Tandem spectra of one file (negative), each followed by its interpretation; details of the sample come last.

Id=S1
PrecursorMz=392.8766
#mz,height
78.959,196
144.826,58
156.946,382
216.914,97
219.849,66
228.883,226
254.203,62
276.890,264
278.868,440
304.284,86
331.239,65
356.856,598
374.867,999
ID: Likely inorganic or metal-containing ion. It comes off at 17.0 min. Energy setting: 40.

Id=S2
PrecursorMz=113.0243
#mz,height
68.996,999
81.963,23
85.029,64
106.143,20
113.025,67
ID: Ion C5H5O3-, likely [M-H]- of C5H6O3; structure open. Some main peaks are unassigned, so the spectrum may be mixed. The spectrum may be mixed. It comes off at 17.0 min. Energy setting: 40.

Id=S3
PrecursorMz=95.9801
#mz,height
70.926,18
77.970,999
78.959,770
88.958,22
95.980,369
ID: Likely inorganic or metal-containing ion. The spectrum may be mixed. It comes off at 16.5 min. Energy setting: 40.

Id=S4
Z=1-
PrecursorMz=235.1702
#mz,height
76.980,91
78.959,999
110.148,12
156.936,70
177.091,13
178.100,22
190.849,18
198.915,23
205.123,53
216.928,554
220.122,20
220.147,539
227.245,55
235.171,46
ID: Ion C15H23O2-, likely [M-H]- of C15H24O2; structure open. Some main peaks are unassigned, so the spectrum may be mixed. The spectrum may be mixed. It comes off at 16.6 min. Energy setting: 40.

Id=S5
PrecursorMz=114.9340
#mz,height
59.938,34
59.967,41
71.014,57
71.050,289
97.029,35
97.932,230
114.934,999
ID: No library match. No formula scored well. The spectrum may be mixed. It comes off at 16.5 min. Energy setting: 40.

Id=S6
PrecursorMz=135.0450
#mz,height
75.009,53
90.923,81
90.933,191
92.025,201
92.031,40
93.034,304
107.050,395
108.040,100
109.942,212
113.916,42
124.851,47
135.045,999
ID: Ion C8H7O2-, likely [M-H]- of C8H8O2; structure open. The spectrum may be mixed. It comes off at 16.6 min. Energy setting: 40.

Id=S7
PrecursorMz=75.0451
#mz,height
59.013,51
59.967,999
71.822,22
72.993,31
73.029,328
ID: Ion C3H7O2-, likely [M-H]- of C3H8O2; structure open. The spectrum may be mixed. It comes off at 16.7 min. Energy setting: 40.

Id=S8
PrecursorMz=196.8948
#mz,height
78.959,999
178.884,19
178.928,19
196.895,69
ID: Likely inorganic or metal-containing ion. The spectrum may be mixed. It comes off at 16.7 min. Energy setting: 40.

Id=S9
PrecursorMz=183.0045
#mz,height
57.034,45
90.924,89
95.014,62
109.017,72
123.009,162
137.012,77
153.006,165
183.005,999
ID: Ion C6H3N2O5-, likely [M-H]- of C6H4N2O5; structure open. The spectrum may be mixed. It comes off at 16.8 min. Energy setting: 40.

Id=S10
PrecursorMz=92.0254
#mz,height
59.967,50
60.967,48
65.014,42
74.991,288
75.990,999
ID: Ion formula C4H2N3-; adduct and structure open. Possibly formed in the source. Some main peaks are unassigned, so the spectrum may be mixed. The spectrum may be mixed. It comes off at 16.9 min. Energy setting: 40.

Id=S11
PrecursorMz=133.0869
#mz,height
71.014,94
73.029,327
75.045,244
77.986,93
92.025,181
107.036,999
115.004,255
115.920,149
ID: Tentative composition C6H13O3-. Some main peaks are unassigned, so the spectrum may be mixed. It comes off at 16.5 min. Energy setting: 40.

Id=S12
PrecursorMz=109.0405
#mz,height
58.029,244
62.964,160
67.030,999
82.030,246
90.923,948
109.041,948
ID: Ion C5H5N2O-, likely [M-H]- of C5H6N2O; structure open. It comes off at 16.7 min. Energy setting: 40.

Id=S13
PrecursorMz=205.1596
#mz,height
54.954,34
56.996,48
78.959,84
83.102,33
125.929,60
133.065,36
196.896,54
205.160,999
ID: Tentative composition C14H21O-. This spectrum alone may not be enough to confirm it. It comes off at 16.8 min. Energy setting: 40.

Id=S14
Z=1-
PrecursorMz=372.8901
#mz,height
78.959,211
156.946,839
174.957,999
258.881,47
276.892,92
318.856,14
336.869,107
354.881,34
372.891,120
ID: Likely inorganic or metal-containing ion. The spectrum may be mixed. It comes off at 16.9 min. Energy setting: 40.

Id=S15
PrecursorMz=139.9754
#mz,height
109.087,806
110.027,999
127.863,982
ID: Tentative composition CH3NO5P-. It comes off at 16.6 min. Energy setting: 40.

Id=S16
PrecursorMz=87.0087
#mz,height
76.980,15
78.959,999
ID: Tentative composition C3H3O3-. Some main peaks are unassigned, so the spectrum may be mixed. The spectrum may be mixed. It comes off at 16.5 min. Energy setting: 40.

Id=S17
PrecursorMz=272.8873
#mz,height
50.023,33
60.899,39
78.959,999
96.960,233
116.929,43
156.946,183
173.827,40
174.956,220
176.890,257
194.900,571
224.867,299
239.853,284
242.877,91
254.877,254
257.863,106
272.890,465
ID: Likely inorganic or metal-containing ion. It comes off at 17.0 min. Energy setting: 40.

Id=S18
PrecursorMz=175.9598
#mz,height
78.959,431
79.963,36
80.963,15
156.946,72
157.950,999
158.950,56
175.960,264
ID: Likely inorganic or metal-containing ion. It comes off at 16.9 min. Energy setting: 40.

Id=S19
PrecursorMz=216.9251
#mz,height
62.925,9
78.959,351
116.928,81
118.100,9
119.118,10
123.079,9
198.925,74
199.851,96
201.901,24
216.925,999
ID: Likely inorganic or metal-containing ion. It comes off at 16.7 min. Energy setting: 40.

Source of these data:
MS platform: Thermo Q Exactive HF-X Orbitrap
Preparation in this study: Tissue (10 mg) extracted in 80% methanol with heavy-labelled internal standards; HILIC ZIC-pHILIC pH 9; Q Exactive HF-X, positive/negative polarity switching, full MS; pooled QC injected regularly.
Run type: pooled QC
Method: data-dependent MS/MS, negative mode
Run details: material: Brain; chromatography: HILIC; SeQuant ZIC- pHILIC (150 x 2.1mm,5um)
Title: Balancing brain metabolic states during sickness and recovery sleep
